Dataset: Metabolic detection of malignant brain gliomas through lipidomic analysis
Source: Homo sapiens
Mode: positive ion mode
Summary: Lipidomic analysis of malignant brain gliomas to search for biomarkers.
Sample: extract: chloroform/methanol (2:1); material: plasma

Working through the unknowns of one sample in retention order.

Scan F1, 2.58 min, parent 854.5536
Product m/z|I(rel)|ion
184.0733|100|
86.0970|21|C5H12N+
854.5543|17|C46H81NO11P+ precursor
124.9999|10|C2H6O4P+
104.1073|8|C5H14NO+
185.0765|5|
Which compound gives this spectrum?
Tentatively the lipid PC 38:6;O3 (C46H80NO11P, [M+H]+). (p = 0.64)

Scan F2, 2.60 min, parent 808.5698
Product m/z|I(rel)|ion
184.0733|100|
808.5684|19|C42H83NO11P+ precursor
86.0970|17|C5H12N+
124.9997|9|C2H6O4P+
Identity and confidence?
Tentatively CCCCCCCCCCCCCCCC(=O)OCC(COP(=O)([O-])OCC[N+](C)(C)C)OC(=O)CCCCCCCC1OOC(CCCCCCCC)O1 or a related isomer (C42H82NO11P, [M+H]+). Class: Glycerophospholipids. (p = 0.52)

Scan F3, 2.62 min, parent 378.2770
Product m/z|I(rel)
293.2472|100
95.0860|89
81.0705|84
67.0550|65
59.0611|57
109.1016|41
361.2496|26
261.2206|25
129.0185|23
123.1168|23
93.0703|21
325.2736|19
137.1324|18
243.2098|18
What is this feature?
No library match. Ranked ion formulas (unconfirmed): C21H36N3O3+ (score 0.59, explains 92%). If right, neutral C21H35N3O3, [M+H]+. Under C21H36N3O3+: main product ions: 361.2496 C21H33N2O3+, 293.2472 C19H33O2+, 243.2098 C18H27+, 137.1324 C10H17+, 123.1168 C9H15+, 109.1016 C8H13+, 95.0860 C7H11+, 93.0703 C7H9+, 81.0705 C6H9+, 67.0550 C5H7+, 59.0611 C2H7N2+.

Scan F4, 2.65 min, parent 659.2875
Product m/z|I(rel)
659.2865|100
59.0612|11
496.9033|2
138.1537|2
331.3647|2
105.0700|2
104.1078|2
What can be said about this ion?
Best ion formula, uncertain: C33H50NaO8P2+. Another ion of the same compound would help confirm this.

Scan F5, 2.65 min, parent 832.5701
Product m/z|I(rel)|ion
184.0733|100|
86.0970|17|C5H12N+
832.5681|14|C44H83NO11P+ precursor
125.0001|11|C2H6O4P+
Annotation?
Best ion formula, uncertain: C44H83NO11P+. Class: Glycerophospholipids. (p = 0.72)

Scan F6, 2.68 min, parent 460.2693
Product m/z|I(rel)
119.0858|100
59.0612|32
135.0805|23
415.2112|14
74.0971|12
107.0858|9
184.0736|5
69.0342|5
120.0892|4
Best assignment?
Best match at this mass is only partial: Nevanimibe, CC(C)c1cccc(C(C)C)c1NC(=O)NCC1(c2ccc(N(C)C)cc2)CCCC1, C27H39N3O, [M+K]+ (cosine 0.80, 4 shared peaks). No confident formula. Small ions: 119.0858 C9H11+, 107.0858 C8H11+, 74.0971 C4H12N+, 59.0612 C2H7N2+.

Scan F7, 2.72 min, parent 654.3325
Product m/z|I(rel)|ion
637.3049|100|C33H51O8P2+
337.0234|24|
638.3085|24|
393.0860|16|C15H23O8P2+
147.1168|16|C11H15+
581.2421|11|C29H43O8P2+
83.0498|11|C5H7O+
57.0707|11|C4H9+
525.1795|7|C25H35O8P2+
Identity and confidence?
Tentatively CC(C)(C)c1ccc(OP2(=O)OCC3(CO2)COP(=O)(Oc2ccc(C(C)(C)C)cc2C(C)(C)C)OC3)c(C(C)(C)C)c1 (C33H50O8P2, [M+NH4]+). (p = 0.63).
Possible structures for C33H50O8P2 [M+NH4]+ (probability): CC(C)(C)c1ccc(OP2(=O)OCC3(CO2)COP(=O)(Oc2ccc(C(C)(C)C)cc2C(C)(C)C)OC3)c(C(C)(C)C)c1 0.63 | something else 0.37

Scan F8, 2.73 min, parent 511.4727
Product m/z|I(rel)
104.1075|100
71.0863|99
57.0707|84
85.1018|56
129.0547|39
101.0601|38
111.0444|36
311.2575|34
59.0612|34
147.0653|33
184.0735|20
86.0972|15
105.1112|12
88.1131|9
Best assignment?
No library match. No confident formula. Small ions: 104.1075 C5H14NO+, 88.1131 C5H14N+, 86.0972 C5H12N+, 85.1018 C6H13+, 71.0863 C5H11+, 59.0612 C2H7N2+, 57.0707 C4H9+.

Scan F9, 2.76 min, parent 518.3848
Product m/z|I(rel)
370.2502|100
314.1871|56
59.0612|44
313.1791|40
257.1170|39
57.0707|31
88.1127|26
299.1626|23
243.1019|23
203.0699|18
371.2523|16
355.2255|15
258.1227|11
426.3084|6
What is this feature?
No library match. No confident formula. Small ions: 88.1127 C5H14N+, 59.0612 C2H7N2+, 57.0707 C4H9+.

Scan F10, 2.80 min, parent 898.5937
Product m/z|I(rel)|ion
184.0734|100|
86.0971|21|C5H12N+
125.0000|10|C2H6O4P+
880.5813|7|
848.5576|5|C51H79NO7P+
185.0773|4|
Identity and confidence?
Likely the lipid PC 44:10;O (C52H84NO9P, [M+H]+). (p = 0.84)

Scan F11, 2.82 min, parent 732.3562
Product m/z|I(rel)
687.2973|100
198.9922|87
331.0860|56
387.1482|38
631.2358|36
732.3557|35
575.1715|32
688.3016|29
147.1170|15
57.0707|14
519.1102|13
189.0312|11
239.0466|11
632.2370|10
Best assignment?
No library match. No confident formula. Small ions: 147.1170 C11H15+, 57.0707 C4H9+.

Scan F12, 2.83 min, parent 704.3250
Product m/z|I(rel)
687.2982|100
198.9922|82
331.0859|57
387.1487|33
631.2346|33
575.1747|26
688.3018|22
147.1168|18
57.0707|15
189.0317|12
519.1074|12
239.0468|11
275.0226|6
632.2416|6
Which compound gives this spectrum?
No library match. No confident formula. Small ions: 147.1168 C11H15+, 57.0707 C4H9+.

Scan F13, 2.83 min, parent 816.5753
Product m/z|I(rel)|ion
184.0733|100|
86.0969|20|C5H12N+
124.9998|11|C2H6O4P+
816.5824|11|C44H83NO10P+ precursor
104.1076|6|C5H14NO+
798.5671|6|C44H81NO9P+
59.0612|6|
What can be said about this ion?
Best ion formula, uncertain: C44H83NO10P+. Class: Glycerophospholipids. (p = 0.81)

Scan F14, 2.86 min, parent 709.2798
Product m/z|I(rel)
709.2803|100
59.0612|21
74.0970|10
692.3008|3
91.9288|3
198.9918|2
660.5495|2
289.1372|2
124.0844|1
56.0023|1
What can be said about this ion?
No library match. No confident formula. Small ions: 74.0970 C4H12N+, 59.0612 C2H7N2+.

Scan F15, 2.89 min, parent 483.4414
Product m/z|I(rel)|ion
59.0611|100|
71.0863|91|C5H11+
57.0708|77|C4H9+
85.1018|61|C6H13+
129.0549|59|C6H9O3+
111.0445|55|C6H7O2+
101.0603|49|C5H9O2+
147.0656|37|C6H11O4+
184.0735|23|
297.2428|12|C18H33O3+
88.1126|9|
81.0706|9|C6H9+
99.1174|8|C7H15+
83.0497|8|C5H7O+
Annotation?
C30H59O4+; most likely C30H58O4 as [M+H]+. No structure assigned. Class: Fatty Acyls. (p = 0.97).
Possible structures for C30H58O4 [M+H]+ (probability): bis(10-methylundecyl) hexanedioate, CC(C)CCCCCCCCCOC(=O)CCCCC(=O)OCCCCCCCCCC(C)C 0.24 | didodecyl hexanedioate, CCCCCCCCCCCCOC(=O)CCCCC(=O)OCCCCCCCCCCCC 0.09 | bis(2-ethyldecyl) hexanedioate, CCCCCCCCC(CC)COC(=O)CCCCC(=O)OCC(CC)CCCCCCCC 0.05 | bis(2-butyloctyl) hexanedioate, CCCCCCC(CCCC)COC(=O)CCCCC(=O)OCC(CCCC)CCCCCC 0.04 | something else 0.58
